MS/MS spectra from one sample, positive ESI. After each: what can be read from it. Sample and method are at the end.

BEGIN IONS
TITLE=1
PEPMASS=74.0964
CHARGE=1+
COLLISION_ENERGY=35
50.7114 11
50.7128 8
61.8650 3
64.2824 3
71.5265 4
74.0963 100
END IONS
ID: Ion formula C4H12N+; adduct and structure open. This scan alone may not settle the call. Retention time: 5.4 min.

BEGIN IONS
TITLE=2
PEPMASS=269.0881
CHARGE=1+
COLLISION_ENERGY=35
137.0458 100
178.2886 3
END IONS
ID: [M+H]+ of C10H12N4O5; best candidate, uncertain: Inosine, O=c1nc[nH]c2c1ncn2C1OC(CO)C(O)C1O. This scan alone may not settle the call. Estimated probability 0.54. Retention time: 5.4 min.
Annotated peaks: 137.0458 = C5H5N4O+
Possible structures for C10H12N4O5 [M+H]+ (probability): Inosine, O=c1nc[nH]c2c1ncn2C1OC(CO)C(O)C1O (54%); O=C1N=CN=C2C1C=NN2C1OC(CO)C(O)C1O (12%); none of these (34%)

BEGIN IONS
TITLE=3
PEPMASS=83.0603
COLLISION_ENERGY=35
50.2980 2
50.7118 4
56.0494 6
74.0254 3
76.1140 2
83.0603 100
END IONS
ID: Ion formula probably C4H7N2+. Retention time: 5.4 min.

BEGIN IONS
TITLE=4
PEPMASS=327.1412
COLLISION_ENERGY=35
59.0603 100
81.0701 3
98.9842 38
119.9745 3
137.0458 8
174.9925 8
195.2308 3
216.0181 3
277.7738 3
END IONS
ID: Small ions: 137.0458 C5H5N4O+, 59.0603 C2H7N2+. Retention time: 5.4 min.

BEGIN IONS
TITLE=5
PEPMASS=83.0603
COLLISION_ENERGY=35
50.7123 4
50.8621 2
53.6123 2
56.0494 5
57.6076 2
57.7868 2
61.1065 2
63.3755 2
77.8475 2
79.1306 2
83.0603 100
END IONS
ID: Ion formula C4H7N2+; adduct and structure open. This scan alone may not settle the call. Retention time: 5.5 min.

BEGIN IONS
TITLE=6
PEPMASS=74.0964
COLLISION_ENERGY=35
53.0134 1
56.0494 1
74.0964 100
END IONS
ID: Ion formula probably C4H12N+. This scan alone may not settle the call. Retention time: 5.5 min.

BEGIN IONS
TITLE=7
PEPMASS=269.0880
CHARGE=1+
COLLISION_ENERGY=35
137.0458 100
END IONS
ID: Likely Inosine, O=c1nc[nH]c2c1ncn2C1OC(CO)C(O)C1O or a close isomer (C10H12N4O5, [M+H]+). Estimated probability 0.84. Retention time: 5.5 min.
Annotated peaks: 137.0458 = C5H5N4O+
Possible structures for C10H12N4O5 [M+H]+ (probability): Inosine, O=c1nc[nH]c2c1ncn2C1OC(CO)C(O)C1O (45%); none of these (55%)

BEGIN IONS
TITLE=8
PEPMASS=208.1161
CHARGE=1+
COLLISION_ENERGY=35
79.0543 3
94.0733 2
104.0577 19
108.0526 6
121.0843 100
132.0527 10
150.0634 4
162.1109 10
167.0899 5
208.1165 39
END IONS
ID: Ion formula C11H15N2O2+; adduct and structure open. What was isolated is the M+1 isotope of that ion. Retention time: 5.5 min.

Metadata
Organism or sample type: Homo sapiens
Mass spectrometer: Thermo Orbitrap Fusion Lumos Tribrid
Material: pre-infusion CD19 CAR-T cells
Clinical group: leukemia
Method: HILIC positive mode
Run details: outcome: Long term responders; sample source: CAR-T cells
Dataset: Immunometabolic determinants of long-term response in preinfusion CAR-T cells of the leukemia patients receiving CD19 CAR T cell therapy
